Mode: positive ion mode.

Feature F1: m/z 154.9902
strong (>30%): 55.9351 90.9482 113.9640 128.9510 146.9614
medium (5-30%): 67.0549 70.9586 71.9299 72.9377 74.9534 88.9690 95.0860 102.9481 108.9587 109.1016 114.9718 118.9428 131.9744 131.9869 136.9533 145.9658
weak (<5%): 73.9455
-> Reads as inorganic or metal-containing ion. Retention time: 4.4 min.

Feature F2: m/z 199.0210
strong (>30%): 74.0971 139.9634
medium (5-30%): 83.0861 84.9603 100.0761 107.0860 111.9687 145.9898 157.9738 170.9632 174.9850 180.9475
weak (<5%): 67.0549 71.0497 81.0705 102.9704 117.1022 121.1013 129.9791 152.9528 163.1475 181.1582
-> Ion formula probably C6H8NaO6+. Much of the strong signal is not assigned to this ion. Retention time: 4.4 min.

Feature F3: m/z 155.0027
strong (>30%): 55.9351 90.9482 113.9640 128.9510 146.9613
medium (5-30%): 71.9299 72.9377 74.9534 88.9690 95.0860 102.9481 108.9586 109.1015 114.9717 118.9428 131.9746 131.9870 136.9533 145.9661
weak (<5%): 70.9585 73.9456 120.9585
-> Reads as inorganic or metal-containing ion. Retention time: 4.3 min.

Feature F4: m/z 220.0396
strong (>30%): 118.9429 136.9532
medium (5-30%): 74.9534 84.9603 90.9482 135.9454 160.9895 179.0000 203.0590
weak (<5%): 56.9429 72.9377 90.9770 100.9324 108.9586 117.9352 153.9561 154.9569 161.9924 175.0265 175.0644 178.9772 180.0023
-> Reads as inorganic or metal-containing ion. Retention time: 4.4 min.

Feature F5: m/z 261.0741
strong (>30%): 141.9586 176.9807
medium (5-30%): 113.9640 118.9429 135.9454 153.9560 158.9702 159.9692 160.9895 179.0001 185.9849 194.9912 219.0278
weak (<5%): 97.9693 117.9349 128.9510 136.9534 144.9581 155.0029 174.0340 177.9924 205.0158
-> Probably not a sample metabolite as such: iron adduct ion, FeC6H20N3O3Na+. Retention time: 4.4 min.

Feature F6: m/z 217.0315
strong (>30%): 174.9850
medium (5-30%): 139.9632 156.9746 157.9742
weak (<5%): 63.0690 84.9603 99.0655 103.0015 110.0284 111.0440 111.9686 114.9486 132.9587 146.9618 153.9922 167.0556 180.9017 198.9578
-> Reads as inorganic or metal-containing ion. Retention time: 4.3 min.

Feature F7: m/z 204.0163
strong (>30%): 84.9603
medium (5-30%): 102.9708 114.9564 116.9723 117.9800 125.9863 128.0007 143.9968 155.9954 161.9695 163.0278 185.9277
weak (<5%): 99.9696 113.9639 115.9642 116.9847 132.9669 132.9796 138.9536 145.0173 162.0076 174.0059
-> Reads as inorganic or metal-containing ion. Retention time: 4.4 min.

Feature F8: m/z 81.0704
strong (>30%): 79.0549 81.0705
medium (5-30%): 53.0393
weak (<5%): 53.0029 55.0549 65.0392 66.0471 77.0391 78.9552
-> Neutral losses: C2H4 to 53.0393. Small ions: 79.0549 C6H7+, 53.0393 C4H5+. Retention time: 4.3 min.

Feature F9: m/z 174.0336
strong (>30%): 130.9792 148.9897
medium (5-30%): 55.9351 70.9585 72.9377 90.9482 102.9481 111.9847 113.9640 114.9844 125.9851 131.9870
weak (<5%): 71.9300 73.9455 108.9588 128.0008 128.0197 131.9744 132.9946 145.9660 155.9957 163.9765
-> Reads as inorganic or metal-containing ion. Retention time: 4.4 min.

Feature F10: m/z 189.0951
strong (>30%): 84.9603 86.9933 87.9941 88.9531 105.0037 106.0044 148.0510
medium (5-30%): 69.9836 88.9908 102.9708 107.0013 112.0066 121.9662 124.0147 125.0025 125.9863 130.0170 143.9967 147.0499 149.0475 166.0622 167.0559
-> Ion formula probably C8H14NO4+. What was isolated is the M+1 isotope of that ion. Retention time: 4.3 min.

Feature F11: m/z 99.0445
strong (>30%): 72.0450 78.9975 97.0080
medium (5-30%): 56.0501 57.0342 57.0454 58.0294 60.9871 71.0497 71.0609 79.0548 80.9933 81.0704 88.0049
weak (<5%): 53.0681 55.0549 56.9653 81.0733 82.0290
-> Ion formula C5H7O2+; adduct and structure open. This scan alone may not settle the call. Retention time: 4.3 min.

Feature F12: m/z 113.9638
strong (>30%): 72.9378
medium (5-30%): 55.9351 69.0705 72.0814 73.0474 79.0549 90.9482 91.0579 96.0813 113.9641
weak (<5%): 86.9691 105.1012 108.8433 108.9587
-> Probably not a sample metabolite as such: iron adduct ion, FeC2H4NO+. Retention time: 4.4 min.

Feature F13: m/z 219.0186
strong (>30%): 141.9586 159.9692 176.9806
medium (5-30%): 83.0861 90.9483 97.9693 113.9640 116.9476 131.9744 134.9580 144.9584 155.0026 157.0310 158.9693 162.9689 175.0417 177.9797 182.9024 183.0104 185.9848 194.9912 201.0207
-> Reads as inorganic or metal-containing ion. Retention time: 4.4 min.

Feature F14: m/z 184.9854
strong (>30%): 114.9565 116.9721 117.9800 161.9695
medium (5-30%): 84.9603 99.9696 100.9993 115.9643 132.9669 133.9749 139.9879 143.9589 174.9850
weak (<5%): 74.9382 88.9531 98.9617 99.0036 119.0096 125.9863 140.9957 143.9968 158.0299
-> Reads as inorganic or metal-containing ion. Retention time: 4.3 min.

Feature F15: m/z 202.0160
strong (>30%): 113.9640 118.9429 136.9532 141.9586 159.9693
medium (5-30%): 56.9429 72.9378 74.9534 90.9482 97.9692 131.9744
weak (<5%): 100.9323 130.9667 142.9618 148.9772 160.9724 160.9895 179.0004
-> Reads as inorganic or metal-containing ion. Retention time: 4.3 min.

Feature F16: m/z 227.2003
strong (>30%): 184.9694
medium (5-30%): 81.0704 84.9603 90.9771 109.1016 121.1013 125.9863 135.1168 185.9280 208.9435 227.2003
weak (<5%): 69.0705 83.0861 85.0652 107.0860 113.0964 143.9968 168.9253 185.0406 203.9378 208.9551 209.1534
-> Ion formula probably C14H27O2+. This spectrum alone may not be enough to confirm it. Much of the strong signal is not assigned to this ion. Retention time: 4.4 min.

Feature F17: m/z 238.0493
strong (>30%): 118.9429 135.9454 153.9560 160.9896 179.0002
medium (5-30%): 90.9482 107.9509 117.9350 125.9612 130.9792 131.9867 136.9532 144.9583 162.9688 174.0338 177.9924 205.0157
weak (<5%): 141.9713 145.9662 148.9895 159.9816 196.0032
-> Reads as inorganic or metal-containing ion. Retention time: 4.4 min.

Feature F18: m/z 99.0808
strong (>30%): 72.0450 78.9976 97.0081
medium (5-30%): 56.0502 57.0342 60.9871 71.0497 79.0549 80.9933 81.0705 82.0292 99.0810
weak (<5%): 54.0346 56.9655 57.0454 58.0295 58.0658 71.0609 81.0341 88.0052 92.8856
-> Ion formula C6H11O+; adduct and structure open. This ion alone may not settle the call. Retention time: 4.3 min.

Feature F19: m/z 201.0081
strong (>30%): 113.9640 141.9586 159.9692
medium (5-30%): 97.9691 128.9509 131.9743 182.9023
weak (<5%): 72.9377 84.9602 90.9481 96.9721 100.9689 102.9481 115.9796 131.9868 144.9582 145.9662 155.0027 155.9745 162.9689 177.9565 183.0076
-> Reads as inorganic or metal-containing ion. Retention time: 4.3 min.

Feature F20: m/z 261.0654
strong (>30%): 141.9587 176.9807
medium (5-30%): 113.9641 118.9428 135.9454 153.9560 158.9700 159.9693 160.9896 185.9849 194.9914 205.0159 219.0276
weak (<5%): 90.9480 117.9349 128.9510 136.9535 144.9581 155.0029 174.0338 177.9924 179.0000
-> Probably not a sample metabolite as such: iron adduct ion, FeC10H18N2ONa+. Retention time: 4.3 min.

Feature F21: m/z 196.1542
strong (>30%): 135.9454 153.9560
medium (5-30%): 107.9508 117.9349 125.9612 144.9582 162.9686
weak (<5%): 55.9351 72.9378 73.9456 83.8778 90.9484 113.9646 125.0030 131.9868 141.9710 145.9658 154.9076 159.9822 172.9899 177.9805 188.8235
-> Reads as inorganic or metal-containing ion. Retention time: 4.3 min.

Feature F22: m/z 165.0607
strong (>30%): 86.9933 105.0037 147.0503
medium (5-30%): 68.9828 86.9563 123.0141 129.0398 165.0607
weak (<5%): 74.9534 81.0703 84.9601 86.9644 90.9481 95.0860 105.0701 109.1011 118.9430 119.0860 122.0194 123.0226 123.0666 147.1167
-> Neutral losses: H2O to 147.0503, C3H6 to 123.0141. Retention time: 4.4 min.

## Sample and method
MS platform: Q Exactive
Method: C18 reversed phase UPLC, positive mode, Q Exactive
Run type: blank
Title: Massive Cotton pos gutcontent faeces
Accession: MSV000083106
